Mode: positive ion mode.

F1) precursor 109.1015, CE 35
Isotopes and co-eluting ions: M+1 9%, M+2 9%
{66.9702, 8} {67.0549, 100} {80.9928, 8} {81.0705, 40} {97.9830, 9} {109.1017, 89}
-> Ion C8H13+, likely [M+H-H2O]+ of C8H14O; structure open. This scan alone may not settle the call. (p = 0.74). Observed at 91 s.
Peak assignments: 67.0549: C5H7+ loss of C3H6; 81.0705: C6H9+ loss of C2H4; 109.1017: C8H13+ precursor
Structure candidates for C8H14O [M+H-H2O]+, most likely first: Cyclooctanone, O=C1CCCCCCC1, p=0.09; not listed, p=0.91

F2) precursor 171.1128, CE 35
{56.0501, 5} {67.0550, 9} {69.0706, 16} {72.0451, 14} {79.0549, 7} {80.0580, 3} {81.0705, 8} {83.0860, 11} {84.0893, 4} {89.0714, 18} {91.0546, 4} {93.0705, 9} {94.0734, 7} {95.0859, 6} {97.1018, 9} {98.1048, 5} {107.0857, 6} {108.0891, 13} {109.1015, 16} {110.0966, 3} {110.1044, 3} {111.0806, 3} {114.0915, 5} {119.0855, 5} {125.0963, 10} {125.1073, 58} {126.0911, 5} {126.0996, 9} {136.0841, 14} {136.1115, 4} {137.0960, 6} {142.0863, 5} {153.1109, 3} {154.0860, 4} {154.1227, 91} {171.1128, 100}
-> Ion formula probably C8H15N2O2+. The spectrum may be mixed. Observed at 100 s.

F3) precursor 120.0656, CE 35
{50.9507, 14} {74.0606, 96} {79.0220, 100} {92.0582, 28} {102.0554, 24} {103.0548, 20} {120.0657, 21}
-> The ion is C4H10NO3+. This scan alone may not settle the call. The spectrum may be mixed. Observed at 133 s.

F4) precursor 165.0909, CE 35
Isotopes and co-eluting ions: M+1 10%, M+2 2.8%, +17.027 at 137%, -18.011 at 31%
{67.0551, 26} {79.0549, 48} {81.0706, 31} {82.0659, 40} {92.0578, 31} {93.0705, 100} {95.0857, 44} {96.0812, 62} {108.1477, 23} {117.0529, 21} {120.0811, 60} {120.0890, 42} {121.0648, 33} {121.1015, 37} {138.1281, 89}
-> Losses from the precursor: CO2 to 121.1015. By mass alone: 121.1015 C9H13+, 120.0811 C8H10N+, 96.0812 C6H10N+, 95.0857 C7H11+, 93.0705 C7H9+, 81.0706 C6H9+, 79.0549 C6H7+, 67.0551 C5H7+. Commonly read as 120.0811 (phenylalanine immonium), though other structures fit. Formula: undetermined. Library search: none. Observed at 143 s.

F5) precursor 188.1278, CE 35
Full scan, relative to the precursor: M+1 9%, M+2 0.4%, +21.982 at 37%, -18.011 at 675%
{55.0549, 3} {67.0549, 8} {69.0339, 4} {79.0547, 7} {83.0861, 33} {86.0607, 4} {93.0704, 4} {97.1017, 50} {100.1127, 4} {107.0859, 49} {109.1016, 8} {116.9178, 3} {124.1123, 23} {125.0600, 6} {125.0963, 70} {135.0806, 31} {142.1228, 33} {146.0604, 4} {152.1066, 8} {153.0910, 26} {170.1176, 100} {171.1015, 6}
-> Tentatively 9-amino-9-oxononanoic acid, NC(=O)CCCCCCCC(=O)O (C9H17NO3, [M+H]+). Likely class: Fatty Acyls. (p = 0.53). Observed at 149 s.
Peak assignments: 67.0549: C5H7+ loss of C4H11NO3; 69.0339: C4H5O+ loss of C5H13NO2; 79.0547: C6H7+ loss of C3H11NO3; 83.0861: C6H11+ loss of C3H7NO3; 86.0607: C4H8NO+ loss of C5H10O2; 93.0704: C7H9+ loss of C2H9NO3; 97.1017: C7H13+ loss of C2H5NO3; 107.0859: C8H11+ loss of CH7NO3; 109.1016: C8H13+ loss of CH5NO3; 124.1123: C8H14N+ loss of CH2O2 + H2O; 125.0600: C7H9O2+ loss of C2H9NO; 125.0963: C8H13O+ loss of CH5NO2; 135.0806: C9H11O+ loss of 2 H2O + NH3; 142.1228: C8H16NO+ loss of CH2O2; 152.1066: C9H14NO+ loss of 2 H2O; 153.0910: C9H13O2+ loss of H2O + NH3; 170.1176: C9H16NO2+ loss of H2O; 171.1015: C9H15O3+ loss of NH3
Structure candidates for C9H17NO3 [M+H]+, most likely first: 9-amino-9-oxononanoic acid, NC(=O)CCCCCCCC(=O)O, p=0.53; 8-amino-7-oxononanoic acid, CC(N)C(=O)CCCCCC(=O)O, p=0.07; 8-amino-2-methyl-8-oxooctanoic acid, CC(CCCCCC(N)=O)C(=O)O, p=0.05; not listed, p=0.35

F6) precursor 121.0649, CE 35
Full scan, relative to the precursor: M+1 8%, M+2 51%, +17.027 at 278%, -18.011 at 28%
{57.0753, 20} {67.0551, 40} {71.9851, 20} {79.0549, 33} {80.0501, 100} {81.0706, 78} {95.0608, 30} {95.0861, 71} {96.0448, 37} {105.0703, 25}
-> The ion is C8H9O+. Another ion of the same compound would help confirm this. Much of the strong signal is not assigned to this ion. Observed at 189 s.

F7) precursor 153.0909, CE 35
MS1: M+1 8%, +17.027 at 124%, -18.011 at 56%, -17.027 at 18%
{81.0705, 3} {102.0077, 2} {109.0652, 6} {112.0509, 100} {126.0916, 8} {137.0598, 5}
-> Ion formula probably C9H13O2+. Observed at 189 s.

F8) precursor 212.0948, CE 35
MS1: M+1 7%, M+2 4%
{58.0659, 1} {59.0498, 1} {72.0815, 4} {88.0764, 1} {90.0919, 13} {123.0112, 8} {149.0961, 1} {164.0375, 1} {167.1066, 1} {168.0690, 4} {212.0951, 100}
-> The ion is C7H18NO4S+. Likely class: Organic sulfonic acids and derivatives. (p = 1.00). Observed at 189 s.
Peak assignments: 58.0659: C3H8N+ loss of C4H10O4S; 59.0498: C3H7O+ loss of C4H11NO3S; 72.0815: C4H10N+ loss of C3H8O4S; 88.0764: C4H10NO+ loss of C3H8O3S; 90.0919: C4H12NO+ loss of C3H6O3S; 123.0112: C3H7O3S+ loss of C4H11NO; 164.0375: C5H10NO3S+ loss of C2H8O; 168.0690: C5H14NO3S+ loss of C2H4O; 212.0951: C7H18NO4S+ precursor
Structure candidates for C7H17NO4S [M+H]+, most likely first: C[N+](C)(CCO)CCCS(=O)(=O)[O-], p=0.30; not listed, p=0.70

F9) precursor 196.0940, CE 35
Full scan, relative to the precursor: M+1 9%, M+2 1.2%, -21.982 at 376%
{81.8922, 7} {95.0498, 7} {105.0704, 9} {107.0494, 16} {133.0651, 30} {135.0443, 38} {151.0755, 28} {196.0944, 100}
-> Ion formula probably C8H15NNaO3+. Another ion of the same compound would help confirm this. Observed at 192 s.

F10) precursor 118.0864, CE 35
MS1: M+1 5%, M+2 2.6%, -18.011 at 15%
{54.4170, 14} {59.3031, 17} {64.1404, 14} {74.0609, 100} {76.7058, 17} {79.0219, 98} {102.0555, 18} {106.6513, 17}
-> The ion is C5H12NO2+. Much of the strong signal is not assigned to this ion. Observed at 205 s.

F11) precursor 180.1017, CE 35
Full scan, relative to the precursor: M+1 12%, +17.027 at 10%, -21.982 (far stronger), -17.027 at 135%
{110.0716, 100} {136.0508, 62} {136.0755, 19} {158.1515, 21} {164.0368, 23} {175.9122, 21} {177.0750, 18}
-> Ion formula probably C10H14NO2+. Observed at 234 s.

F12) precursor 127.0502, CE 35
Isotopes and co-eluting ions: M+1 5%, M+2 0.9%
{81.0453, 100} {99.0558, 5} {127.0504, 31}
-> Ion C5H7N2O2+, likely [M+H]+ of C5H6N2O2; structure open. (p = 0.71). Observed at 338 s.
Peak assignments: 81.0453: C4H5N2+ loss of CH2O2; 99.0558: C4H7N2O+ loss of CO; 127.0504: C5H7N2O2+ precursor
Structure candidates for C5H6N2O2 [M+H]+, most likely first: 4-imidazoleacetic acid, O=C(O)Cc1cnc[nH]1, p=0.11; 1-Imidazoleacetic acid, O=C(O)Cn1ccnc1, p=0.11; not listed, p=0.78

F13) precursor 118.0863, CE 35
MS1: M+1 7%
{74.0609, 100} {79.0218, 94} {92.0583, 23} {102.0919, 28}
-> The ion is C5H12NO2+. Observed at 370 s.

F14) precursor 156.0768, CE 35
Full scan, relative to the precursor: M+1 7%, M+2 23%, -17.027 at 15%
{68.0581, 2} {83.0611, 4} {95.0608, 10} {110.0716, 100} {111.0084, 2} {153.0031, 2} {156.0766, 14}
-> [M+H]+ of C6H9N3O2, probably histidine, NC(Cc1c[nH]cn1)C(=O)O. (p = 0.90). Observed at 394 s.
Peak assignments: 83.0611: C4H7N2+ (piece *Cc1c[nH]cn1); 95.0608: C5H7N2+ loss of CH3NO2; 110.0716: C5H8N3+ histidine immonium; 156.0766: C6H10N3O2+ precursor
Structure candidates for C6H9N3O2 [M+H]+, most likely first: histidine, NC(Cc1c[nH]cn1)C(=O)O, p=0.90; not listed, p=0.10

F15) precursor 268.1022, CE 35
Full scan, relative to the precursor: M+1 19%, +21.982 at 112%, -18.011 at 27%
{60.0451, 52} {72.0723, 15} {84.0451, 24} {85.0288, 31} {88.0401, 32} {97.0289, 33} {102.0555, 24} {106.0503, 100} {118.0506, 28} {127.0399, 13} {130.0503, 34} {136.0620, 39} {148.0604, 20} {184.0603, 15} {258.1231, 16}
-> Tentatively O=C(O)C(CO)NC1OC(CO)C(O)C(O)C1O (C9H17NO8, [M+H]+). (p = 0.60). Observed at 455 s.
Peak assignments: 60.0451: C2H6NO+; 84.0451: C4H6NO+ loss of C5H12O7; 85.0288: C4H5O2+ loss of C5H13NO6; 88.0401: C3H6NO2+ loss of C6H12O6; 97.0289: C5H5O2+ loss of C4H13NO6; 102.0555: C4H8NO2+ loss of C5H10O6; 106.0503: C3H8NO3+ loss of C6H10O5; 118.0506: C4H8NO3+ loss of C5H10O5; 127.0399: C6H7O3+ loss of C3H11NO5; 130.0503: C5H8NO3+ loss of C4H10O5; 148.0604: C5H10NO4+ loss of C4H8O4; 184.0603: C8H10NO4+ loss of CH8O4
Structure candidates for C9H17NO8 [M+H]+, most likely first: O=C(O)C(CO)NC1OC(CO)C(O)C(O)C1O, p=0.60; O-(alpha-mannosyl)-serine, NC(COC1OC(CO)C(O)C(O)C1O)C(=O)O, p=0.06; N-(1-Deoxy-1-fructosyl)serine, O=C(O)C(CO)NCC1(O)OC(CO)C(O)C1O, p=0.03; not listed, p=0.31

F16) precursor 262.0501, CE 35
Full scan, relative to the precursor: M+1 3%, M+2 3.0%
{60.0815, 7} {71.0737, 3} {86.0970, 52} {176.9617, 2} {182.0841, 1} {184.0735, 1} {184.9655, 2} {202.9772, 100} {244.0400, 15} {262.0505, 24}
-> Losses from the precursor: H2O to 244.0400, C3H9N to 202.9772. By mass alone: 60.0815 C3H10N+. Ranked ion formulas (unconfirmed): C6H17NO6PS+ (95% of fragment height); C11H13NNaO3S+ (92% of fragment height); C10H14Cl2N3O+ (88% of fragment height). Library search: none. Observed at 486 s.

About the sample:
Source: Mus musculus
MS platform: Thermo Q Exactive Orbitrap
Preparation in this study: Tissue homogenized in cold 80% methanol, dried, reconstituted in 50% acetonitrile; HILIC (ZIC-pHILIC) on Vanquish UHPLC with Q Exactive, polarity switching, 13C-glucose tracing.
Genotype: wild type
Material: placenta
Method: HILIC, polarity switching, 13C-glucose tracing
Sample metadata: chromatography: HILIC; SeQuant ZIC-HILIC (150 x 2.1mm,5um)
Dataset: Atlas of fetal metabolism during mid-to-late gestation and diabetic pregnancy. Dynamic Labelling experiment.
Repository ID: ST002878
